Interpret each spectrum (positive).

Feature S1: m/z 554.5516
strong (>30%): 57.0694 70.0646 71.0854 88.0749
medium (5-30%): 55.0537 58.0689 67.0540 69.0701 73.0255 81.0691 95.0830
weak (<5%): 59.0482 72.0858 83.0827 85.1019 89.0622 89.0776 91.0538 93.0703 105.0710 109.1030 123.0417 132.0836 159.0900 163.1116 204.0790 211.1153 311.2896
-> Best ion formula, uncertain: C35H72NO3+. It comes off at 153 s.
Peak assignments: 105.0710 C8H9+; 85.1019 C6H13+; 81.0691 C6H9+; 71.0854 C5H11+; 69.0701 C5H9+; 67.0540 C5H7+; 57.0694 C4H9+; 55.0537 C4H7+

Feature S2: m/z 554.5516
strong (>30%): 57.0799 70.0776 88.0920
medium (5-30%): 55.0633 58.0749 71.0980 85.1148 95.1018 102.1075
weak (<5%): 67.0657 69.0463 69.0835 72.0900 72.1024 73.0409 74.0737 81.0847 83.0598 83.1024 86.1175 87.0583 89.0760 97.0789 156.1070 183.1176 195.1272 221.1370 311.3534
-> Best ion formula, uncertain: C35H72NO3+. This scan alone may not settle the call. Much of the strong signal is not assigned to this ion. It comes off at 151 s.

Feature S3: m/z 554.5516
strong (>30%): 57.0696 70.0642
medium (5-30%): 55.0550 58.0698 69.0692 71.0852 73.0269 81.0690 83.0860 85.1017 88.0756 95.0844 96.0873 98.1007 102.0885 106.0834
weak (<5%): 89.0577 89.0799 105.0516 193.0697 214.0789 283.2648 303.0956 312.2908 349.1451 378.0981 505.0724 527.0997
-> Best ion formula, uncertain: C35H72NO3+. It comes off at 152 s.
Peak assignments: 95.0844 C7H11+; 85.1017 C6H13+; 83.0860 C6H11+; 81.0690 C6H9+; 73.0269 C3H5O2+; 71.0852 C5H11+; 69.0692 C5H9+; 57.0696 C4H9+; 55.0550 C4H7+

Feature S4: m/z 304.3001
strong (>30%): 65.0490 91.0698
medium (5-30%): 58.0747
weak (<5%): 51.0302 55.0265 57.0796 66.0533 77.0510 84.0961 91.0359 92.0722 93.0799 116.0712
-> The ion is C21H38N+. Much of the strong signal is not assigned to this ion. It comes off at 150 s.

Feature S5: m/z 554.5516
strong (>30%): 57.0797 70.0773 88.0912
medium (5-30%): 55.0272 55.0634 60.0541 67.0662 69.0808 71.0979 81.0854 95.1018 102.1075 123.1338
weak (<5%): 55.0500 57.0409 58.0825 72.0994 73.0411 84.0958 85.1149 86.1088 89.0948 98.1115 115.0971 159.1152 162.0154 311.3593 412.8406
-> Best ion formula, uncertain: C35H72NO3+. This scan alone may not settle the call. Much of the strong signal is not assigned to this ion. It comes off at 151 s.

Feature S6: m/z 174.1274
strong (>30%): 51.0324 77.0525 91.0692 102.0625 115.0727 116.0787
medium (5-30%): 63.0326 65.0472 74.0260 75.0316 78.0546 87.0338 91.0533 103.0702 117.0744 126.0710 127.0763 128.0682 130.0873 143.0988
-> The ion is C12H16N+. This scan alone may not settle the call. Much of the strong signal is not assigned to this ion. It comes off at 149 s.

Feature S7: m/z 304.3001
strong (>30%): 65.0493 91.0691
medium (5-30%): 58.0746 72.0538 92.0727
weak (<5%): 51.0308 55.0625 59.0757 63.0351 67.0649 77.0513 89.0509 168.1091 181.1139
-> The ion is C21H38N+. Much of the strong signal is not assigned to this ion. It comes off at 150 s.

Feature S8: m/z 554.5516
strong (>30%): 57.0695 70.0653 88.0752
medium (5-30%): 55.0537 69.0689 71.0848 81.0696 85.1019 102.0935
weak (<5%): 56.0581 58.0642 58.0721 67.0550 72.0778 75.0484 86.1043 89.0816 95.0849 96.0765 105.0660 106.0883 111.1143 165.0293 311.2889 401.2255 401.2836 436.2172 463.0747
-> Best ion formula, uncertain: C35H72NO3+. It comes off at 153 s.
Peak assignments: 85.1019 C6H13+; 81.0696 C6H9+; 71.0848 C5H11+; 69.0689 C5H9+; 57.0695 C4H9+; 55.0537 C4H7+

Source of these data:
Species: Antarctic bacteria
Acquired on: Agilent QTOF
Treatment: lipopolysaccharide (LPS)
Medium: ISP4
Dataset: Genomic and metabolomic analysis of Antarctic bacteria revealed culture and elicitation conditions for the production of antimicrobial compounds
